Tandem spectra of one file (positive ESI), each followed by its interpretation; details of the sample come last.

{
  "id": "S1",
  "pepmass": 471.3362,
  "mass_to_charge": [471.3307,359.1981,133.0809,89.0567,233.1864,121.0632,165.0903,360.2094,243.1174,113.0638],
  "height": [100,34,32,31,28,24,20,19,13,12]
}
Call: Tentative composition C26H47O7+. This ion alone may not settle the call. Much of the strong signal is not assigned to this ion. Elutes at 596 s.

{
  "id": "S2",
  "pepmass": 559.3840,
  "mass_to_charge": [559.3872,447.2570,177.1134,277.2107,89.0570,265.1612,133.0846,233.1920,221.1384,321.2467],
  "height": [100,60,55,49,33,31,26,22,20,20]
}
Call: Tentative composition C30H55O9+. A better scan would help confirm this. Elutes at 601 s.

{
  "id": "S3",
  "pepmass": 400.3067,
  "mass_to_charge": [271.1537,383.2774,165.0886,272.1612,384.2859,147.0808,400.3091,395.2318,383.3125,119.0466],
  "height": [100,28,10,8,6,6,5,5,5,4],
  "annotation": ["C14H23O5+","C22H39O5+ loss of NH3","","","","C10H11O+","precursor","","",""]
}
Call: Tentatively Triton X-45(n=4), CC(C)(C)CC(C)(C)c1ccc(OCCOCCOCCOCCO)cc1 (C22H38O5, [M+NH4]+). Likely class: Benzene and substituted derivatives. Elutes at 612 s.
Structure candidates for C22H38O5 [M+NH4]+, most likely first: 65% Triton X-45(n=4), CC(C)(C)CC(C)(C)c1ccc(OCCOCCOCCOCCO)cc1 | 3% CCCCCC(C)(C)c1ccc(OCCOCCOCCOCCO)cc1 | 32% something else

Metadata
Species: Citrus sinensis
Instrument: maXis 4G
Extract: ethanol (100%)
Material: leaf
Data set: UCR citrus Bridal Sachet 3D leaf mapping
